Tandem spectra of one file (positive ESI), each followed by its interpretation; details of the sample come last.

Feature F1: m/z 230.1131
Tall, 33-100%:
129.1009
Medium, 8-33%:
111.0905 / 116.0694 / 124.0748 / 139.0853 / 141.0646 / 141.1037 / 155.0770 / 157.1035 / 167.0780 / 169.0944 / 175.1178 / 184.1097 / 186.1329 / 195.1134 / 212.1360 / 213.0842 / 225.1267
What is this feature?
Tentative composition C9H16N3O4+. Eluted at 1.0 min.

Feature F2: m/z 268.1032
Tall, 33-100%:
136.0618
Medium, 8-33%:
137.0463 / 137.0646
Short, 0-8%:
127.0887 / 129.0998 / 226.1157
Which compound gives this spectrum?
Likely Adenosine, Nc1ncnc2c1ncn2C1OC(CO)C(O)C1O (C10H13N5O4, [M+H]+). (p = 0.89). Eluted at 1.7 min.
Peak assignments: 136.0618 C5H6N5+ protonated adenine
Structure candidates for C10H13N5O4 [M+H]+, most likely first: Adenosine, Nc1ncnc2c1ncn2C1OC(CO)C(O)C1O, p=0.89; something else, p=0.11

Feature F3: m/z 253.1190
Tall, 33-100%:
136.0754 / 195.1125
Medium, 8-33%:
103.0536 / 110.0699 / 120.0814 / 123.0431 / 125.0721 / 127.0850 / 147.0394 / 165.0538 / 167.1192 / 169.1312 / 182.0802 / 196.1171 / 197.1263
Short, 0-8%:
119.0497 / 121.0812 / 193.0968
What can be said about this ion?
Mass differences fit C3H2O3 to 167.1192. Low-mass fragments fit 120.0814 C8H10N+, 103.0536 C8H7+. Eluted at 1.8 min.

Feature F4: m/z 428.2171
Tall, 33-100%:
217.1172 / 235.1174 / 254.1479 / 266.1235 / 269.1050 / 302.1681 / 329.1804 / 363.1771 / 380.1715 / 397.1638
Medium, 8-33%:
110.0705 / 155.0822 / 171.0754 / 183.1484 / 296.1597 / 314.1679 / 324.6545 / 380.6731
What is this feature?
Low-mass fragments fit 171.0754 C7H11N2O3+, 110.0705 C5H8N3+. Eluted at 3.8 min.

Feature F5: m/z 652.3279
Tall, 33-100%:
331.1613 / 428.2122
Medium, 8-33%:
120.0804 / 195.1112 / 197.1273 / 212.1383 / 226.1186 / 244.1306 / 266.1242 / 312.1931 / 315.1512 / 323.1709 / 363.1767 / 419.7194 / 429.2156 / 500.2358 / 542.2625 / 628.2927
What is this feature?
Low-mass fragments fit 120.0804 C8H10N+. Eluted at 4.2 min.

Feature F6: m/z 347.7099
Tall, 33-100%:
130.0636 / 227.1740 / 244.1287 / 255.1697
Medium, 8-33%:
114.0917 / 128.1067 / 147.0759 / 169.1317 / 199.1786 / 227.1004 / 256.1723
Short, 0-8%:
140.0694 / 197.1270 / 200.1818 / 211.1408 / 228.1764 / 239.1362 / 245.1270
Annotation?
Low-mass fragments fit 147.0759 C5H11N2O3+, 114.0917 C6H12NO+. Eluted at 5.2 min.

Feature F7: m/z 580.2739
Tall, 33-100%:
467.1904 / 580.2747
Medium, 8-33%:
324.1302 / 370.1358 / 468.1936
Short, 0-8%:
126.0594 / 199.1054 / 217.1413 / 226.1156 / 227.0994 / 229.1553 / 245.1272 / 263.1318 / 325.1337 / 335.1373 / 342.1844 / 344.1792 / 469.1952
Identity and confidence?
C28H39N5NaO7+; most likely C28H39N5O7 as [M+Na]+. No structure assigned. Class: Polypeptides. (p = 0.81). Eluted at 5.9 min.
Peak assignments: 580.2747 C28H39N5NaO7+ (precursor); 342.1844 C24H24NO+; 263.1318 C7H20N4NaO5+; 245.1272 C14H17N2O2+; 227.0994 C8H16N2NaO4+; 226.1156 C8H17N3NaO3+; 199.1054 C7H16N2NaO3+
Structure candidates for C28H39N5O7 [M+Na]+, most likely first: CCC(C)C(NC(=O)C1CCCN1C(=O)C(Cc1ccccc1)NC(=O)C(C)NC(=O)C1CCC(=O)N1)C(=O)O (in silico), p=0.15; CC(C)CC(NC(=O)C1CCCN1C(=O)C(Cc1ccccc1)NC(=O)C(C)NC(=O)C1CCC(=O)N1)C(=O)O (in silico), p=0.06; something else, p=0.79

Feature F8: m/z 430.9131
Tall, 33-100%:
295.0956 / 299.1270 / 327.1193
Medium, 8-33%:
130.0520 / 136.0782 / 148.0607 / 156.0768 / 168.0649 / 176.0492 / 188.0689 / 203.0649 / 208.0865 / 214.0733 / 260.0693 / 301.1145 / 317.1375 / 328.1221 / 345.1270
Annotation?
Unknown. Eluted at 13.1 min.

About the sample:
Acquired on: maXis
Preparation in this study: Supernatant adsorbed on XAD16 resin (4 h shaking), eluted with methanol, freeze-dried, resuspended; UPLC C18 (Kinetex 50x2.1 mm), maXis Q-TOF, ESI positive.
This injection: run type: medium control; method: C18 reversed phase, ESI positive, maXis Q-TOF; medium: BHI liquid medium
Dataset: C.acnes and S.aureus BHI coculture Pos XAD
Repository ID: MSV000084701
